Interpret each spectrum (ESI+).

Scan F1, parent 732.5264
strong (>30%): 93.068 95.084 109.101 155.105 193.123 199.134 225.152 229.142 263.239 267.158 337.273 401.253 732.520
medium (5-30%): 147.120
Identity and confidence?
Small ions: 109.101 C8H13+. No confident formula. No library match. Elutes at 13.3 min.

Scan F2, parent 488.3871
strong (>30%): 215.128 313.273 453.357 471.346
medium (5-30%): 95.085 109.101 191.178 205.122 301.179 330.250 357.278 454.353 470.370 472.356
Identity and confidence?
Small ions: 109.101 C8H13+, 95.085 C7H11+. No confident formula. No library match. Elutes at 13.3 min.

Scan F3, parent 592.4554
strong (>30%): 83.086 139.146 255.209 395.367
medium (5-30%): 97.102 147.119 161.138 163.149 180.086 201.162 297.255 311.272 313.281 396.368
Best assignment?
Small ions: 83.086 C6H11+. No confident formula. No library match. Elutes at 13.3 min.

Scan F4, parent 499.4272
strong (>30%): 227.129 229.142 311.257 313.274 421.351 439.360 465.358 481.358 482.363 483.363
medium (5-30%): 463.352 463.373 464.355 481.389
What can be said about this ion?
No confident formula. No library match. Elutes at 13.3 min.

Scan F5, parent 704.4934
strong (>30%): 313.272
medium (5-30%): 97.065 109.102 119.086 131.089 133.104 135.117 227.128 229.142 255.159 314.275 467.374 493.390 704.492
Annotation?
Best ion formula, uncertain: C37H70NO11+. Elutes at 13.4 min.
Annotated peaks: 97.065: C6H9O+; 109.102: C8H13+; 119.086: C9H11+; 227.128: C12H19O4+; 255.159: C14H23O4+; 313.272: C19H37O3+; 467.374: C28H51O5+; 493.390: C30H53O5+; 704.492: C37H70NO11+ precursor

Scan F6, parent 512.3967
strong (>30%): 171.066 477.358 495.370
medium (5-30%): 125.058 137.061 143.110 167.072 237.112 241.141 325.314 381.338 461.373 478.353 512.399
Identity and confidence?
Losses from the precursor: NH3 to 495.370, H2O + NH3 to 477.358. No confident formula. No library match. Elutes at 13.4 min.

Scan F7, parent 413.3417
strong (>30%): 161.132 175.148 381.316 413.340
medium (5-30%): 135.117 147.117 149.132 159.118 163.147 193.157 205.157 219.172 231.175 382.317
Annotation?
Ion C28H45O2+, likely [M+H]+ of C28H44O2; structure open. Elutes at 13.4 min.
Structure candidates for C28H44O2 [M+H]+, most likely first: COC1CCC2(C)C3=C(CCC2C1(C)C)C1(C)CCC(C(C)C=CC=O)C1(C)CC3 (0.42); C#CC(C)(O)CCC(C)C1CCC2C3CC=C4CC(C)(O)CCC4(C)C3CCC12C (0.03); other (0.55)
Annotated peaks: 159.118: C12H15+; 231.175: C16H23O+; 381.316: C27H41O+ (CH4O lost); 413.340: C28H45O2+ precursor

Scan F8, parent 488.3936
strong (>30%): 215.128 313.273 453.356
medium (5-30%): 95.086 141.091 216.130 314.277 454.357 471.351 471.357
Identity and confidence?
Best ion formula, uncertain: C27H54NO6+. Elutes at 13.4 min.
Annotated peaks: 95.086: C7H11+; 141.091: C8H13O2+; 215.128: C11H19O4+; 313.273: C19H37O3+; 453.356: C27H49O5+ (H2O + NH3 lost)

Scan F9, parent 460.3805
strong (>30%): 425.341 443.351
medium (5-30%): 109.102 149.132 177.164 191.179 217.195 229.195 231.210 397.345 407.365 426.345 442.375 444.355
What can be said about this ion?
Ion C29H50NO3+, likely [M+NH4]+ of C29H46O3; structure open. Elutes at 13.4 min.
Annotated peaks: 109.102: C8H13+; 177.164: C13H21+; 191.179: C14H23+; 217.195: C16H25+; 229.195: C17H25+; 231.210: C17H27+; 397.345: C28H45O+ (CH5NO2 lost); 425.341: C29H45O2+ (H2O + NH3 lost); 443.351: C29H47O3+ (NH3 lost)

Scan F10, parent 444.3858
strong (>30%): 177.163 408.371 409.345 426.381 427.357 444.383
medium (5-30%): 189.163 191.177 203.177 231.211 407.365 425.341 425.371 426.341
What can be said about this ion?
Best ion formula, uncertain: C29H50NO2+. Elutes at 13.5 min.
Annotated peaks: 177.163: C13H21+; 189.163: C14H21+; 231.211: C17H27+; 409.345: C29H45O+ (H2O + NH3 lost); 427.357: C29H47O2+ (NH3 lost); 444.383: C29H50NO2+ precursor

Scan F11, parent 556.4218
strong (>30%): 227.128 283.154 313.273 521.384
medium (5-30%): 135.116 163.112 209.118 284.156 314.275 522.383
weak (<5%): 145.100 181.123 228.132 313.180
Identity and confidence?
Best ion formula, uncertain: C31H58NO7+. Elutes at 13.5 min.
Annotated peaks: 163.112: C11H15O+; 181.123: C11H17O2+; 209.118: C12H17O3+; 227.128: C12H19O4+; 283.154: C15H23O5+; 313.273: C19H37O3+; 521.384: C31H53O6+ (H2O + NH3 lost)

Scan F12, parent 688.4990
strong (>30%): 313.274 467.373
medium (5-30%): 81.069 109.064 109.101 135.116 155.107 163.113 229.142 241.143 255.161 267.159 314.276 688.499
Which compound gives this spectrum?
Ion C37H70NO10+, likely [M+NH4]+ of C37H66O10; structure open. This scan alone may not settle the call. Elutes at 13.5 min.
Annotated peaks: 81.069: C6H9+; 109.064: C7H9O+; 109.101: C8H13+; 155.107: C9H15O2+; 229.142: C12H21O4+; 241.143: C13H21O4+; 267.159: C15H23O4+; 313.274: C19H37O3+; 467.373: C28H51O5+; 688.499: C37H70NO10+ precursor

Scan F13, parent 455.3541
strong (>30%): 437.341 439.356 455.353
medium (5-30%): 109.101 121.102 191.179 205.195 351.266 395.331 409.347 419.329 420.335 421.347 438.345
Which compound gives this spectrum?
Ion C30H47O3+, likely [M+H]+ of C30H46O3; structure open. Elutes at 13.5 min.

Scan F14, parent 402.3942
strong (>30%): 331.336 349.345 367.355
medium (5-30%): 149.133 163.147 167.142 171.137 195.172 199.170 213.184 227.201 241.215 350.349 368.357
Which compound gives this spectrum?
Tentatively 10-hydroxytetracosanoic acid, CCCCCCCCCCCCCCC(O)CCCCCCCCC(=O)O or a related isomer (C24H48O3, [M+NH4]+). Likely class: Fatty Acyls. Elutes at 13.5 min.
Annotated peaks: 171.137: C10H19O2+; 199.170: C12H23O2+; 331.336: C24H43+ (H9NO3 lost); 349.345: C24H45O+ (2 H2O + NH3 lost); 367.355: C24H47O2+ (H2O + NH3 lost)

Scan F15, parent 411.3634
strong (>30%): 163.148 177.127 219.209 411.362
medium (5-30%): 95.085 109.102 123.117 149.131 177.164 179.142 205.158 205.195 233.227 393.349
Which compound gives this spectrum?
Ion C29H47O+, likely [M+H]+ of C29H46O; structure open. Elutes at 13.6 min.
Annotated peaks: 95.085: C7H11+; 109.102: C8H13+; 177.127: C12H17O+; 177.164: C13H21+; 179.142: C12H19O+; 205.158: C14H21O+; 205.195: C15H25+; 233.227: C17H29+; 411.362: C29H47O+ precursor

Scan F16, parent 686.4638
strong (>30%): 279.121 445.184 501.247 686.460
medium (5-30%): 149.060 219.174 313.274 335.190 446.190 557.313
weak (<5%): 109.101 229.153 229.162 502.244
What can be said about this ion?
Ion C40H64NO8+, likely [M+NH4]+ of C40H60O8; structure open. Elutes at 13.6 min.
Structure candidates for C40H60O8 [M+NH4]+, most likely first: CC(C)(C)c1cc(CCC(=O)OCC2(COC(=O)CCc3cc(C(C)(C)C)c(O)c(C(C)(C)C)c3)COCOC2)cc(C(C)(C)C)c1O (in silico) (0.17); other (0.83)
Annotated peaks: 149.060: C9H9O2+; 219.174: C15H23O+; 279.121: C15H19O5+; 313.274: C19H37O3+; 445.184: C24H29O8+; 501.247: C28H37O8+; 557.313: C32H45O8+; 686.460: C40H64NO8+ precursor

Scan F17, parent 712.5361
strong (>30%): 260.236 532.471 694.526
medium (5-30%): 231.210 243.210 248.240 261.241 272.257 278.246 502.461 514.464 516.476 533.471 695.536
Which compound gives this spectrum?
A weak lead: HexCer 34:3;O3, C40H73NO9, [M+H]+. Elutes at 13.7 min.
Annotated peaks: 231.210: C17H27+; 243.210: C18H27+; 260.236: C18H30N+; 272.257: C16H34NO2+; 502.461: C33H60NO2+; 514.464: C34H60NO2+; 516.476: C34H62NO2+; 532.471: C34H62NO3+; 533.471: C38H61O+; 694.526: C40H72NO8+ (H2O lost); 695.536: C40H73NO8+•

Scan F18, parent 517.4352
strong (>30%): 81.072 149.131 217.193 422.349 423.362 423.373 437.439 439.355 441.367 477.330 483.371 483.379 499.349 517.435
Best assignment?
No confident formula. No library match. Elutes at 13.7 min.

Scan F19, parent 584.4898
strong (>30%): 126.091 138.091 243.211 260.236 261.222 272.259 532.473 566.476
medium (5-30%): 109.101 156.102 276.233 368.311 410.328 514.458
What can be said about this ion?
Ion C34H66NO6+, likely [M+H]+ of C34H65NO6; structure open. Elutes at 13.7 min.
Annotated peaks: 109.101: C8H13+; 126.091: C7H12NO+; 138.091: C8H12NO+; 156.102: C8H14NO2+; 243.211: C18H27+; 260.236: C18H30N+; 261.222: C18H29O+; 272.259: C16H34NO2+; 276.233: C18H30NO+; 410.328: C24H44NO4+; 566.476: C34H64NO5+ (H2O lost)

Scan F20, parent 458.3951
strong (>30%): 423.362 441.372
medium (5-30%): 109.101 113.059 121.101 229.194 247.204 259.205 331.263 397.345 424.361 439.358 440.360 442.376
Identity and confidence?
Small ions: 109.101 C8H13+. No confident formula. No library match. Elutes at 13.7 min.

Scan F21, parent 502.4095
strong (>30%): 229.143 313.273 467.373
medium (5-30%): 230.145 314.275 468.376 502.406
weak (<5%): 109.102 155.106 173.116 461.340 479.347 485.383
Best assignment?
Best ion formula, uncertain: C28H56NO6+. Elutes at 13.8 min.
Annotated peaks: 173.116: C9H17O3+; 229.143: C12H21O4+; 313.273: C19H37O3+; 467.373: C28H51O5+ (H2O + NH3 lost); 502.406: C28H56NO6+ precursor

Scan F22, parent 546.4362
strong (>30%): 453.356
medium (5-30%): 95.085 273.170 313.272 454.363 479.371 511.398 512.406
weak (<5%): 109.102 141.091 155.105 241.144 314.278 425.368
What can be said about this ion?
Best ion formula, uncertain: C30H60NO7+. Elutes at 13.8 min.
Annotated peaks: 95.085: C7H11+; 241.144: C13H21O4+; 273.170: C14H25O5+; 313.272: C19H37O3+; 453.356: C27H49O5+ (C3H11NO2 lost); 479.371: C29H51O5+ (CH9NO2 lost); 511.398: C30H55O6+ (H2O + NH3 lost)

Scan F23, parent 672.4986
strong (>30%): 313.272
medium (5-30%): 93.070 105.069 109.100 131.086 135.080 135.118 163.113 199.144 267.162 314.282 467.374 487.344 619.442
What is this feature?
Small ions: 131.086 C10H11+, 105.069 C8H9+, 93.070 C7H9+. No confident formula. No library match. Elutes at 13.8 min.

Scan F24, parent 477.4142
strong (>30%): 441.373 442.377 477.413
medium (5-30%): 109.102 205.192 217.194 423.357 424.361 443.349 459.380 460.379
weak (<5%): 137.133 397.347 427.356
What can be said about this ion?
Composition C30H54NO3+; not identified further. The selected precursor is its M+1 isotope peak. Elutes at 13.8 min.

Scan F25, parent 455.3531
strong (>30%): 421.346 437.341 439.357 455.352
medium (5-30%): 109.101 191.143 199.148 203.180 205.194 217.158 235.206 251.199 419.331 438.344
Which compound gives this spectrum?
Composition C30H47O3+; not identified further. Elutes at 13.9 min.

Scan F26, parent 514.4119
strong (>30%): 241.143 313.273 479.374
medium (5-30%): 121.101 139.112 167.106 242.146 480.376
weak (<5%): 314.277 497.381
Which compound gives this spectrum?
Best ion formula, uncertain: C29H56NO6+. Elutes at 13.9 min.
Annotated peaks: 139.112: C9H15O+; 167.106: C10H15O2+; 241.143: C13H21O4+; 313.273: C19H37O3+; 479.374: C29H51O5+ (H2O + NH3 lost)

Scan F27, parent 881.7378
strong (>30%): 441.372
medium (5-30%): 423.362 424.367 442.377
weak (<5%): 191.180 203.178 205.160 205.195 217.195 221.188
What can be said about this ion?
Ion C60H97O4+, likely [2M+H]+ of C30H48O2; structure open. Another ion of the same compound would help confirm this. Elutes at 13.9 min.
Annotated peaks: 217.195: C16H25+; 423.362: C30H47O+; 441.372: C30H49O2+

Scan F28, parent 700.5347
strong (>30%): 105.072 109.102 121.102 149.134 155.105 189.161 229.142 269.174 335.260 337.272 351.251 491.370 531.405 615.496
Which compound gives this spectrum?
Small ions: 109.102 C8H13+. No confident formula. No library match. Elutes at 13.9 min.

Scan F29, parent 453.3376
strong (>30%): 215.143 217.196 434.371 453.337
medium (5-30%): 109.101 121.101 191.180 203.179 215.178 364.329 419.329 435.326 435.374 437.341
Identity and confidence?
Best ion formula, uncertain: C30H45O3+. Elutes at 13.9 min.
Annotated peaks: 109.101: C8H13+; 191.180: C14H23+; 203.179: C15H23+; 215.143: C15H19O+; 217.196: C16H25+; 435.326: C30H43O2+ (H2O lost); 453.337: C30H45O3+ precursor

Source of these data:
Source given for the study: eudicotyledons
Acquired on: Maxis II q-TOF
Preparation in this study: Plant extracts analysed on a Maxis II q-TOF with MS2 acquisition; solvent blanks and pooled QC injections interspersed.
Project: Various plant parts
MassIVE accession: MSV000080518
